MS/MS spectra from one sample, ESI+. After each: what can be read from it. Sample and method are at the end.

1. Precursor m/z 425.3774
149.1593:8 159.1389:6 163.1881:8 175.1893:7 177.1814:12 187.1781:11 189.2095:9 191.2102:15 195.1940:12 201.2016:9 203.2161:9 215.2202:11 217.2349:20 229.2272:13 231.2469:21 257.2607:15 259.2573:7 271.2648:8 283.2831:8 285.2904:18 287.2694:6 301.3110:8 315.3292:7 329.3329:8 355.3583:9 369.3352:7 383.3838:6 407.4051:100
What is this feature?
Best ion formula, uncertain: C30H49O+. This scan alone may not settle the call. Some main peaks are unassigned, so the spectrum may be mixed. Retention time: 754 s.

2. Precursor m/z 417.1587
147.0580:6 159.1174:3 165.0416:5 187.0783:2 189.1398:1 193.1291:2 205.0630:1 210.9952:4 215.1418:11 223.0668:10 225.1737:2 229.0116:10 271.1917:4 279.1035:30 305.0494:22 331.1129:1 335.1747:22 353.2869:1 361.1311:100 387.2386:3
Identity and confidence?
Tentatively CC(C)(C)c1ccc(OP2OCC3(COP(O)OC3)CO2)c(C(C)(C)C)c1 (C19H30O6P2, [M+H]+). This scan alone may not settle the call. (p = 0.53). Retention time: 755 s.
Chance of each structure for C19H30O6P2 [M+H]+: 0.53 CC(C)(C)c1ccc(OP2OCC3(COP(O)OC3)CO2)c(C(C)(C)C)c1; 0.47 none of these

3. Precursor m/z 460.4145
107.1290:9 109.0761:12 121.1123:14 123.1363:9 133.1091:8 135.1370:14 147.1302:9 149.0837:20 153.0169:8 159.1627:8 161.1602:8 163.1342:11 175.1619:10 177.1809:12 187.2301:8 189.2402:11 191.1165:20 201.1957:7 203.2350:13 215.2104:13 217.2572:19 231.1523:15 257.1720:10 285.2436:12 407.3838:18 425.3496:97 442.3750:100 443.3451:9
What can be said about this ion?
Best ion formula, uncertain: C30H54NO2+. This scan alone may not settle the call. Some main peaks are unassigned, so the spectrum may be mixed. Retention time: 756 s.

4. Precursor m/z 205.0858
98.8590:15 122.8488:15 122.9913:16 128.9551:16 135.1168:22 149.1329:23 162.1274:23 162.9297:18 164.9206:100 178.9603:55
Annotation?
Not annotated. Retention time: 766 s.

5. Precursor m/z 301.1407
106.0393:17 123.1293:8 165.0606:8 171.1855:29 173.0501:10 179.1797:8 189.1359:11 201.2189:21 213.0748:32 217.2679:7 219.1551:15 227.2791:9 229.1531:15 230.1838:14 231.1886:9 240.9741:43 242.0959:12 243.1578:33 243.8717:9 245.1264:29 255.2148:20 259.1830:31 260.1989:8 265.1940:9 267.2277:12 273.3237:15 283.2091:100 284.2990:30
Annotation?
Best ion formula, uncertain: C16H22NaO4+. This scan alone may not settle the call. Some main peaks are unassigned, so the spectrum may be mixed. Retention time: 771 s.

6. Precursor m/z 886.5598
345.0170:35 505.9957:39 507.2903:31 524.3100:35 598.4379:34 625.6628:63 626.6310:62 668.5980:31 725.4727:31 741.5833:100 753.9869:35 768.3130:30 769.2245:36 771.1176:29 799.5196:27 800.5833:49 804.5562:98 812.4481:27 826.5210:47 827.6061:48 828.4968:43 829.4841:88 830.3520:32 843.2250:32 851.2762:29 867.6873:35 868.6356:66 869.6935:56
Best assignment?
Best ion formula, uncertain: C50H81NO10P+. Another ion of the same compound would help confirm this. Retention time: 778 s.

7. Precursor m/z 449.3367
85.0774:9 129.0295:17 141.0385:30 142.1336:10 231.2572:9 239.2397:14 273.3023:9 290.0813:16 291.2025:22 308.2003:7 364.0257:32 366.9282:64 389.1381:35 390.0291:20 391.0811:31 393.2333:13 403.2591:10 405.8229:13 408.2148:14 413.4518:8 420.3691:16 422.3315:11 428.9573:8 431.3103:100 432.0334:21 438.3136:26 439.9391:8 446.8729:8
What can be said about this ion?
Best ion formula, uncertain: C26H45N2O4+. This scan alone may not settle the call. Some main peaks are unassigned, so the spectrum may be mixed. Retention time: 783 s.

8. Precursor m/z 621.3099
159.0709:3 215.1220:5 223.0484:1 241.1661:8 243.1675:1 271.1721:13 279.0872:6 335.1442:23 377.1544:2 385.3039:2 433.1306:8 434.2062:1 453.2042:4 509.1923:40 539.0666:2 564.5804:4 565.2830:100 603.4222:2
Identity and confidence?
Ion C33H51O7P2+, likely [M+H]+ of C33H50O7P2; structure open. This scan alone may not settle the call. (p = 0.89). Retention time: 789 s.
Chance of each structure for C33H50O7P2 [M+H]+: 0.29 CC(C)(C)c1ccc(OP2OCC3(CO2)COP(=O)(Oc2ccc(C(C)(C)C)cc2C(C)(C)C)OC3)c(C(C)(C)C)c1; 0.03 CC(C)(C)c1ccc(OP2(=O)OCC3(CO2)COP(=O)(c2ccc(C(C)(C)C)cc2C(C)(C)C)OC3)c(C(C)(C)C)c1 (in silico); 0.68 none of these

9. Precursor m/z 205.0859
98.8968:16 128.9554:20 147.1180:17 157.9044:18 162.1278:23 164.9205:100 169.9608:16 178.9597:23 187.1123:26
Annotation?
Likely inorganic or metal-containing ion. This scan alone may not settle the call. (p = 0.78). Retention time: 808 s.

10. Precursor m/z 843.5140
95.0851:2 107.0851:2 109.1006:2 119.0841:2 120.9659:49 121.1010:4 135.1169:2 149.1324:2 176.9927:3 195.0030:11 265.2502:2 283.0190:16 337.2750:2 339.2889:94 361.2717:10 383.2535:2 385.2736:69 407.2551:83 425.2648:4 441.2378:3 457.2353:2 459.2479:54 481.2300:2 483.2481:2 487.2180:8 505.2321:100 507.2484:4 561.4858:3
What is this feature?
Best ion formula, uncertain: C46H77NaO10P+. Retention time: 828 s.

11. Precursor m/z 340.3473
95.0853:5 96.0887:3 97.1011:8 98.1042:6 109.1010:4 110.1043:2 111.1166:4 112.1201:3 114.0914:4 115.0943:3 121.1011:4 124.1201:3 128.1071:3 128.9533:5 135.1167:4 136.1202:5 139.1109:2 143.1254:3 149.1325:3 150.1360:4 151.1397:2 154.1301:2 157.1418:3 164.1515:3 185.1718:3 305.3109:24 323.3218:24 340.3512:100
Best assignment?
Best ion formula, uncertain: C22H44NO+. What was isolated is the M+2 isotope of that ion. Retention time: 837 s.

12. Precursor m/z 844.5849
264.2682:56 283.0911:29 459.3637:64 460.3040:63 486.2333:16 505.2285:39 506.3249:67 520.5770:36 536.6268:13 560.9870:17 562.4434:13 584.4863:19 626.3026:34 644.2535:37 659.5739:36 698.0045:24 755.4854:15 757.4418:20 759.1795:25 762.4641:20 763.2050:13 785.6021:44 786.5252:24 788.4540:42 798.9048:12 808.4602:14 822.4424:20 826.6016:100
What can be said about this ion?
Best ion formula, uncertain: C49H83NO8P+. This scan alone may not settle the call. Retention time: 848 s.

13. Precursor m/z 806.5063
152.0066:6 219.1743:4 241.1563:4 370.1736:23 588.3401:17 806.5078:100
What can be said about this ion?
Tentatively CC(C)Cc1cc(Cn2c(=O)n(Cc3cc(CC(C)C)c(O)c(C(C)(C)C)c3)c(=O)n(Cc3cc(CC(C)C)c(O)c(C(C)(C)C)c3)c2=O)cc(C(C)(C)C)c1O or a related isomer (C48H69N3O6, [M+Na]+). Class: Benzene and substituted derivatives. (p = 0.51). Retention time: 859 s.
Chance of each structure for C48H69N3O6 [M+Na]+: 0.30 Irganox 3114, CC(C)(C)c1cc(Cn2c(=O)n(Cc3cc(C(C)(C)C)c(O)c(C(C)(C)C)c3)c(=O)n(Cc3cc(C(C)(C)C)c(O)c(C(C)(C)C)c3)c2=O)cc(C(C)(C)C)c1O; 0.03 CC(C)Cc1cc(Cn2c(=O)n(Cc3cc(CC(C)C)c(O)c(C(C)(C)C)c3)c(=O)n(Cc3cc(CC(C)C)c(O)c(C(C)(C)C)c3)c2=O)cc(C(C)(C)C)c1O; 0.67 none of these

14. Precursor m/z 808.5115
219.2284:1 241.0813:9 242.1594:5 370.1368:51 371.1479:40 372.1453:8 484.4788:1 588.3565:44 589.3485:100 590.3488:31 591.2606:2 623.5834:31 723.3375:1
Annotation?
Best ion formula, uncertain: C48H69N3NaO6+. What was isolated is the M+2 isotope of that ion. (p = 0.55). Retention time: 864 s.

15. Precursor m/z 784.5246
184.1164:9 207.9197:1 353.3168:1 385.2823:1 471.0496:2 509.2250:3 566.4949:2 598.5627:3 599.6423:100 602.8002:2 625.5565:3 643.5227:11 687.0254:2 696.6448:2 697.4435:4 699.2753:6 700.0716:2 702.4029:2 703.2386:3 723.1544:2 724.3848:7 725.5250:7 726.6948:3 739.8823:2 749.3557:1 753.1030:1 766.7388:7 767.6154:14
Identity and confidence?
Best ion formula, uncertain: C48H70N3O6+. Another ion of the same compound would help confirm this. Some main peaks are unassigned, so the spectrum may be mixed. Retention time: 865 s.

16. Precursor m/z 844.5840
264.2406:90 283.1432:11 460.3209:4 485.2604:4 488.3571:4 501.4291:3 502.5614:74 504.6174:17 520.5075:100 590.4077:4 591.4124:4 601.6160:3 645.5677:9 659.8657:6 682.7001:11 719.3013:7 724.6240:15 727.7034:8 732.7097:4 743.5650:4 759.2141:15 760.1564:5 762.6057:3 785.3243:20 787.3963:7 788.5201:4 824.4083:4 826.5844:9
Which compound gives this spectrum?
Best ion formula, uncertain: C49H83NO8P+. This scan alone may not settle the call. Retention time: 868 s.

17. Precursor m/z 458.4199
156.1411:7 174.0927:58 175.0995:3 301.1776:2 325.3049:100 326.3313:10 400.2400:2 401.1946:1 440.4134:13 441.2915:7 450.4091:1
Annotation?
Ion formula C27H56NO4+; adduct and structure open. This scan alone may not settle the call. Retention time: 877 s.

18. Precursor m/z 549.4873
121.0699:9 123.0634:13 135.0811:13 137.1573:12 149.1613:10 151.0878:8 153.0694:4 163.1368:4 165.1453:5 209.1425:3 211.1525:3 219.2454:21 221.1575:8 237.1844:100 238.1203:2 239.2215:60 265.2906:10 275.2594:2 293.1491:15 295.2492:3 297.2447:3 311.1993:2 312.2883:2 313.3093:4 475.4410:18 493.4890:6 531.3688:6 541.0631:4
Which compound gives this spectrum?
Ion formula C35H65O4+; adduct and structure open. This scan alone may not settle the call. Retention time: 884 s.

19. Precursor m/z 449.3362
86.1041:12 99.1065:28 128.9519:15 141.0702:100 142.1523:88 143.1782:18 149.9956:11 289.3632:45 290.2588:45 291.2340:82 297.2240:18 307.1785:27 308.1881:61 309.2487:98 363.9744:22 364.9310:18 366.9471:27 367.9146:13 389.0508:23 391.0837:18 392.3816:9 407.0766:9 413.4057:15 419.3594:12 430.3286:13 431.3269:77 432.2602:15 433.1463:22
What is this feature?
Best ion formula, uncertain: C26H45N2O4+. Some main peaks are unassigned, so the spectrum may be mixed. Retention time: 885 s.

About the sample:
Organism: Homo sapiens
Mass spectrometer: LTQ Orbitrap Velos
Method: positive ion mode lipidomics, LC-MS/MS
Treatment: Zika virus infection
Strain: Huh7 cell line
Time: 24 h post infection
Material: cultured cells (lipid extract)
Data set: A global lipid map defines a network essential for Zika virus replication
